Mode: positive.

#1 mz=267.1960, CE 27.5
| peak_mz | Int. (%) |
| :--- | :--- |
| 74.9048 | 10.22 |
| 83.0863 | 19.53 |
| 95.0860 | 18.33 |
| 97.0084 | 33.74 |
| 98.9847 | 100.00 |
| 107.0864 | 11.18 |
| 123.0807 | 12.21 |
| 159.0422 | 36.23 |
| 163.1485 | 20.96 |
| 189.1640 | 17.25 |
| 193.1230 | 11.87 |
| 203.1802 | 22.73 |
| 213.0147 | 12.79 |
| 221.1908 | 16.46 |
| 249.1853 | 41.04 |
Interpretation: Ion C16H27O3+, likely [M+H]+ of C16H26O3; structure open. The spectrum may be mixed. RT = 33.4 min

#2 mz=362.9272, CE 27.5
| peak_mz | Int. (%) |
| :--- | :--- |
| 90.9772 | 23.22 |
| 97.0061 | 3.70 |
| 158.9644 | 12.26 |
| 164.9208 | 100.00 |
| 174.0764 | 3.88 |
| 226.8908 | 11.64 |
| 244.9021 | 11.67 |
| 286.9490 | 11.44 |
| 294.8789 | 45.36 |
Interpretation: Likely inorganic or metal-containing ion. The spectrum may be mixed. RT = 33.4 min

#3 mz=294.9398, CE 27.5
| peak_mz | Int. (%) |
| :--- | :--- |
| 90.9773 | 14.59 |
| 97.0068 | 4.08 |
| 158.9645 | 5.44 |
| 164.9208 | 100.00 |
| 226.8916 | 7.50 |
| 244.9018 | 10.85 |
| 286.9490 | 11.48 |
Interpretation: Likely inorganic or metal-containing ion. The spectrum may be mixed. RT = 33.4 min

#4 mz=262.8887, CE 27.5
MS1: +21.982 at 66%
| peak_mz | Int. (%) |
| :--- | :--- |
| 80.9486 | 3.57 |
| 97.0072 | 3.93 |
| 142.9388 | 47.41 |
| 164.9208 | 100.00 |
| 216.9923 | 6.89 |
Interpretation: Likely inorganic or metal-containing ion. RT = 33.4 min

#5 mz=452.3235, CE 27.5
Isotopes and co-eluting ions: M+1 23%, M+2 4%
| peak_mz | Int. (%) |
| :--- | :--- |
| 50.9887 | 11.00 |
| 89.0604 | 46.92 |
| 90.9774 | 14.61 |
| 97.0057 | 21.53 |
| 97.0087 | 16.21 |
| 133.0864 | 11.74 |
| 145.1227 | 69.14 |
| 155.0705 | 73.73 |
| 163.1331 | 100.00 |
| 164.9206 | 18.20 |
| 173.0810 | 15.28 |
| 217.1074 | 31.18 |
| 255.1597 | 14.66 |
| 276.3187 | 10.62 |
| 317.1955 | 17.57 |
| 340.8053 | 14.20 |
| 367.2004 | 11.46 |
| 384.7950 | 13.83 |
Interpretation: [M+NH4]+ of C22H42O8; best candidate, uncertain: Bis[2-(2-butoxyethoxy)ethyl] hexandioate, CCCCOCCOCCOC(=O)CCCCC(=O)OCCOCCOCCCC. RT = 33.4 min.
Fragment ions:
  217.1074 = C10H17O5+
  173.0810 = C8H13O4+
  163.1331 = C8H19O3+
  155.0705 = C8H11O3+
  145.1227 = C8H17O2+
  133.0864 = C6H13O3+
  89.0604 = C4H9O2+
Chance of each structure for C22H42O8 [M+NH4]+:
  Bis[2-(2-butoxyethoxy)ethyl] hexandioate, CCCCOCCOCCOC(=O)CCCCC(=O)OCCOCCOCCCC: 0.67
  other: 0.33

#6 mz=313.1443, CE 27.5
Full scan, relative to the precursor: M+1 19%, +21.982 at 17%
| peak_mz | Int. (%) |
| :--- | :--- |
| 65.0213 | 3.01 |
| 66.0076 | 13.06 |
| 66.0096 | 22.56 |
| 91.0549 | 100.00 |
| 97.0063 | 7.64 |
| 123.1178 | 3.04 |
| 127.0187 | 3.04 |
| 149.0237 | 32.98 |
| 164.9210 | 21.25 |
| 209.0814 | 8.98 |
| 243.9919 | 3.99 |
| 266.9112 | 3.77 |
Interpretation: Likely Benzyl butyl phthalate, CCCCOC(=O)c1ccccc1C(=O)OCc1ccccc1 or a close isomer (C19H20O4, [M+H]+). Likely class: Benzene and substituted derivatives. RT = 33.4 min.
Fragment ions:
  209.0814 = C11H13O4+
  149.0237 = C8H5O3+
  91.0549 = C7H7+
  66.0096 = C4H2O+•
Chance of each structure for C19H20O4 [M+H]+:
  Benzyl butyl phthalate, CCCCOC(=O)c1ccccc1C(=O)OCc1ccccc1: 0.88
  other: 0.12

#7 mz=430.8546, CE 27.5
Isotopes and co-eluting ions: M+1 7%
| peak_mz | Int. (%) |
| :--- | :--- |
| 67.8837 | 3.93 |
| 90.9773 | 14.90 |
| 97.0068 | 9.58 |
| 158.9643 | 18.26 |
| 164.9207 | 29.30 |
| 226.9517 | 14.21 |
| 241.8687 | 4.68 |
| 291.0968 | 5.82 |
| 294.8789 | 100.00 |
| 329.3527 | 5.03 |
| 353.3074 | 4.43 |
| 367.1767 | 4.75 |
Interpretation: Likely inorganic or metal-containing ion. RT = 33.4 min

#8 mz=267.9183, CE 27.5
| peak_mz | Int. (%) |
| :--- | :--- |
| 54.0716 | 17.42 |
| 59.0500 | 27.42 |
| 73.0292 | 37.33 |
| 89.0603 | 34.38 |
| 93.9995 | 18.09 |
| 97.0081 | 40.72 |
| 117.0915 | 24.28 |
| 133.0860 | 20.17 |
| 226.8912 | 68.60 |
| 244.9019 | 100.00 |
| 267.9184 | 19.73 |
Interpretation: Likely inorganic or metal-containing ion. A better scan would help confirm this. The spectrum may be mixed. RT = 33.4 min

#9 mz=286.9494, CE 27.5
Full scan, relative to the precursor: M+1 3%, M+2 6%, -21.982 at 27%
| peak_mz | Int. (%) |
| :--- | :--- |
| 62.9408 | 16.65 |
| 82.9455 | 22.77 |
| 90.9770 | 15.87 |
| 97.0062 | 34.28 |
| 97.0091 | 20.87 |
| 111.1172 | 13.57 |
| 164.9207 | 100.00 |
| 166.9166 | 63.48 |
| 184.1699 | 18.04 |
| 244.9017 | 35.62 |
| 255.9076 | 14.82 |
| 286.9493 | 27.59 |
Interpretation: Likely inorganic or metal-containing ion. RT = 33.4 min

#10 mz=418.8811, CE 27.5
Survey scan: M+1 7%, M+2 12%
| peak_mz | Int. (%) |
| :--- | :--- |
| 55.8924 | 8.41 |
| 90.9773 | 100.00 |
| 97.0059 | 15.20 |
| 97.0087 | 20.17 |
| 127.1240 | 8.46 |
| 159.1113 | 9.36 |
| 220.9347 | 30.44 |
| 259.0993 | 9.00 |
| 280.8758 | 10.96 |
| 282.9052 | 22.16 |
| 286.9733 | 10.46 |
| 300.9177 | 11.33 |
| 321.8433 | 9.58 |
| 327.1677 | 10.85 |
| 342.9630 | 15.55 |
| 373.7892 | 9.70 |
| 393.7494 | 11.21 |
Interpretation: Likely inorganic or metal-containing ion. RT = 33.4 min

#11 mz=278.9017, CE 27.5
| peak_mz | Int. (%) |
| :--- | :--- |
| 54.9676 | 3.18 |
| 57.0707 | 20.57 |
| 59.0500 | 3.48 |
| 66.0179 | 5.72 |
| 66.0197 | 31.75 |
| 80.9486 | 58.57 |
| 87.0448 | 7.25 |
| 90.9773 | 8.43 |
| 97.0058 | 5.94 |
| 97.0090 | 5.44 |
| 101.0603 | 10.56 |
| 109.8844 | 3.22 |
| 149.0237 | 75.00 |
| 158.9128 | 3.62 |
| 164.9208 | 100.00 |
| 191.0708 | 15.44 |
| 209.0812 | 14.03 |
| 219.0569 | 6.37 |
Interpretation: By mass alone: 57.0707 C4H9+. Formula: undetermined. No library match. The spectrum may be mixed. RT = 33.4 min

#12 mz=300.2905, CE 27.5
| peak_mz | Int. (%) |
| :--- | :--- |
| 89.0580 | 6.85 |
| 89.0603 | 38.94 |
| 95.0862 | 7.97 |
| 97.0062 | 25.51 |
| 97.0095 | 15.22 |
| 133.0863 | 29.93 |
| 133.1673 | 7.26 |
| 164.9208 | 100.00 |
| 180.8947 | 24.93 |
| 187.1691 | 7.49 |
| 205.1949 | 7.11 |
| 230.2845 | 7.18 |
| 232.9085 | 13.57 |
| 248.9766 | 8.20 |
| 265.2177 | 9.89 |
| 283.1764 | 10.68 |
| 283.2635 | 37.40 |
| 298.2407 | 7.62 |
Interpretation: Ion formula probably C18H38NO2+. Much of the strong signal is not assigned to this ion. The spectrum may be mixed. RT = 33.4 min

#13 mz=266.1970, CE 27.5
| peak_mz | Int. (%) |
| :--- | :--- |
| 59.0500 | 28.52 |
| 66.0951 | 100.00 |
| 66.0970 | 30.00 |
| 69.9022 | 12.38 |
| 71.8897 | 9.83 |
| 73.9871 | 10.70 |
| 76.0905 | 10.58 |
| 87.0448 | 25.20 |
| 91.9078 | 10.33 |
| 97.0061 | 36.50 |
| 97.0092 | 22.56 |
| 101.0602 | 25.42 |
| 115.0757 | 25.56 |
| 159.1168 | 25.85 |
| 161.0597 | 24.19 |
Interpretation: By mass alone: 59.0500 C3H7O+. Formula: undetermined. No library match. The spectrum may be mixed. RT = 33.4 min

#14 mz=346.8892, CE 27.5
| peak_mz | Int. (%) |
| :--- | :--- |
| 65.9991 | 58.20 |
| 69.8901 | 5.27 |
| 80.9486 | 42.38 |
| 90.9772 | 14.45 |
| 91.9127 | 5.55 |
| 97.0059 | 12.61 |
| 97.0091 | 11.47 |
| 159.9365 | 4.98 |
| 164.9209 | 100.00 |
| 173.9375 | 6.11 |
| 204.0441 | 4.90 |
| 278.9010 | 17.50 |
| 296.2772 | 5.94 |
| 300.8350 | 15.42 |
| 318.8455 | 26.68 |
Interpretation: Likely inorganic or metal-containing ion. The spectrum may be mixed. RT = 33.4 min

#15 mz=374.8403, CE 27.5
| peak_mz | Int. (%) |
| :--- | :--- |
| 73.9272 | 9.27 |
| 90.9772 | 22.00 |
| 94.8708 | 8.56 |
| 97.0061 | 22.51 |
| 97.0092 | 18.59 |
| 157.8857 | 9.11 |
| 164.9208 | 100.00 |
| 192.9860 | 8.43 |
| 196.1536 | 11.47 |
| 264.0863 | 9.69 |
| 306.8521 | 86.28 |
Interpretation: Likely inorganic or metal-containing ion. The spectrum may be mixed. RT = 33.5 min

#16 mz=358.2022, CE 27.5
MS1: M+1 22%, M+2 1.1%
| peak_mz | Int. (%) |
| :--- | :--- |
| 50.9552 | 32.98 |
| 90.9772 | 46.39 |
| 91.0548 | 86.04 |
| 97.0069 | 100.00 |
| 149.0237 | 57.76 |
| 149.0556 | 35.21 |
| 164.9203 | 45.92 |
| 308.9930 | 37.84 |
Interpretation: Ion formula probably C21H28NO4+. Much of the strong signal is not assigned to this ion. RT = 33.5 min

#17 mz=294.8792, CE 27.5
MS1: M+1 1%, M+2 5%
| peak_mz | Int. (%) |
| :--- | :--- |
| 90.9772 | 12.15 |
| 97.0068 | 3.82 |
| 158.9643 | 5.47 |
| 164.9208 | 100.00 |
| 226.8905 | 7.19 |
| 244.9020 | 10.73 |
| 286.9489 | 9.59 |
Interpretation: Likely inorganic or metal-containing ion. RT = 33.5 min

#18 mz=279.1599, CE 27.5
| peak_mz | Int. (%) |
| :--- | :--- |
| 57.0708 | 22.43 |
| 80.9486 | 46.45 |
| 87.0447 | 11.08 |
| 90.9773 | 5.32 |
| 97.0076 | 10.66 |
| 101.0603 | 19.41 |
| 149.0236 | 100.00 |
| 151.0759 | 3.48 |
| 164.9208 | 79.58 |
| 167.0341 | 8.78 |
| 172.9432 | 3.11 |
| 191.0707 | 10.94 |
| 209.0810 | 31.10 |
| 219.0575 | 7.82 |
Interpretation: Ion formula probably C16H23O4+. Likely class: Benzene and substituted derivatives. The spectrum may be mixed. RT = 33.5 min.
Fragment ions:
  209.0810 = C11H13O4+ (loss of C5H10)
  191.0707 = C11H11O3+ (loss of C5H12O)
  167.0341 = C8H7O4+
  149.0236 = C8H5O3+
  101.0603 = C5H9O2+
  87.0447 = C4H7O2+
  57.0708 = C4H9+
Chance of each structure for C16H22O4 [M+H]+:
  Diisobutyl phthalate, CC(C)COC(=O)c1ccccc1C(=O)OCC(C)C: 0.13
  other: 0.87

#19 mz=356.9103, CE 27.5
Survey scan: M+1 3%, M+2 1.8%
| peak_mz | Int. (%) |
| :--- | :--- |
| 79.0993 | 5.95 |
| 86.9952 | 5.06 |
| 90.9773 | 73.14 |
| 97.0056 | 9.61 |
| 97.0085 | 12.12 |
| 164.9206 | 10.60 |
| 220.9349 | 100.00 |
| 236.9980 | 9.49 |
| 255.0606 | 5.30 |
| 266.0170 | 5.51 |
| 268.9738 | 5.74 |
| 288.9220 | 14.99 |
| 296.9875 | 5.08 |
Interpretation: Likely inorganic or metal-containing ion. A better scan would help confirm this. RT = 33.5 min

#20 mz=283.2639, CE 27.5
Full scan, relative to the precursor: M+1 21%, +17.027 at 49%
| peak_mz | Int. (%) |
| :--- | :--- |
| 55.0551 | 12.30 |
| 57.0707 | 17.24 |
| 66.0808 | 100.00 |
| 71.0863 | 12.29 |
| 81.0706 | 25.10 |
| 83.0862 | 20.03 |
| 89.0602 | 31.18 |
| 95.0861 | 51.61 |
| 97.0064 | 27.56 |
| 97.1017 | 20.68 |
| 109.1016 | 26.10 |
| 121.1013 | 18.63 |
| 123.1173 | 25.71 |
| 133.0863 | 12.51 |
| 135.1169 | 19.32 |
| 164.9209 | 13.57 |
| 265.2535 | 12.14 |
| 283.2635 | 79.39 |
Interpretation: Ion C18H35O2+, likely [M+H]+ of C18H34O2; structure open. RT = 33.5 min.
Fragment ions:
  283.2635 = precursor
  265.2535 = C18H33O+ (loss of H2O)
  135.1169 = C10H15+
  123.1173 = C9H15+
  121.1013 = C9H13+
  109.1016 = C8H13+
  97.1017 = C7H13+
  95.0861 = C7H11+
  83.0862 = C6H11+
  81.0706 = C6H9+
  71.0863 = C5H11+
  57.0707 = C4H9+
  55.0551 = C4H7+

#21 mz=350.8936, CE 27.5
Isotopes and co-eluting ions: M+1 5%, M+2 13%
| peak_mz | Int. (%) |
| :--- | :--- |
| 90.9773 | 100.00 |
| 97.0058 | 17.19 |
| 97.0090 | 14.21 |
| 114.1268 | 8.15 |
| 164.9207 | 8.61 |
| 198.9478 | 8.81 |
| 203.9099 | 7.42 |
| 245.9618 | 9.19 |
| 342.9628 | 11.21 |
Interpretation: Likely inorganic or metal-containing ion. A better scan would help confirm this. RT = 33.5 min

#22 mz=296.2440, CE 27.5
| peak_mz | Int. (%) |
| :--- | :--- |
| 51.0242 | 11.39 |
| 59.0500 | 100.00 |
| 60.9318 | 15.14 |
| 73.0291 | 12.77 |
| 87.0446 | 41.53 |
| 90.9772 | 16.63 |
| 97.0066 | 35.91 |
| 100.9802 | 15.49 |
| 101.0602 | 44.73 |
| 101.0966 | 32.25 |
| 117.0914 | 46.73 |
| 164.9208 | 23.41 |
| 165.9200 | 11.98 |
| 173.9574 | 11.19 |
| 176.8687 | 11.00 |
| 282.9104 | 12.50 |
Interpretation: Ion formula probably C14H34NO5+. The call may need more than this one scan. The spectrum may be mixed. RT = 33.5 min.
Fragment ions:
  117.0914 = C6H13O2+
  101.0966 = C6H13O+
  101.0602 = C5H9O2+
  87.0446 = C4H7O2+
  73.0291 = C3H5O2+
  59.0500 = C3H7O+

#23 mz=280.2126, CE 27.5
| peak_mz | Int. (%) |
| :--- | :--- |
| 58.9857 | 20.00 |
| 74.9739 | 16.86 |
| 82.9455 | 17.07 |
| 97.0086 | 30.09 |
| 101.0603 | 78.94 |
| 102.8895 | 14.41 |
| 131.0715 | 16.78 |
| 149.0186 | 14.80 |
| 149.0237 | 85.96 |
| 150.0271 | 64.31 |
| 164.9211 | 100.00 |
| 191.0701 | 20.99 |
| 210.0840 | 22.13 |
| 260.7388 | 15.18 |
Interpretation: Formula: undetermined. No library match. The spectrum may be mixed. RT = 33.5 min

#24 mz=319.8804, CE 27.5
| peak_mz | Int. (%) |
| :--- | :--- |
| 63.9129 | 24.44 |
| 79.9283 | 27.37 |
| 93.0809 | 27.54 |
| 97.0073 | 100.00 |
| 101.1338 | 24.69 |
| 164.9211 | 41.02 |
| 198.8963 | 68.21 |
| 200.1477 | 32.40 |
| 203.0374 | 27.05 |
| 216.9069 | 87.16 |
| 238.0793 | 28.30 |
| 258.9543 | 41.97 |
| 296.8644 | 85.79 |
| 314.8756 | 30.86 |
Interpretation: Likely inorganic or metal-containing ion. The spectrum may be mixed. RT = 33.5 min

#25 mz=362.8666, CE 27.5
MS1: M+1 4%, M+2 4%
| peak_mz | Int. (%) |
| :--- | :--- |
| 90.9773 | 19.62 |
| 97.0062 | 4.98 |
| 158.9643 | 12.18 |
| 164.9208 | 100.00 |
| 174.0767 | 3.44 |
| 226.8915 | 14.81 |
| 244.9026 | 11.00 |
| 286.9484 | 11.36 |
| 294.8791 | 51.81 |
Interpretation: Likely inorganic or metal-containing ion. RT = 33.5 min

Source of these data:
Organism: Homo sapiens
Instrument: Thermo Q Exactive Orbitrap
Treatment: adipogenic differentiation cocktail
Extract: hexane phase
Method: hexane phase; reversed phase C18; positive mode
Strain: TERT-hWA
Time: day 12
Material: Adipocyte spheroids
Study: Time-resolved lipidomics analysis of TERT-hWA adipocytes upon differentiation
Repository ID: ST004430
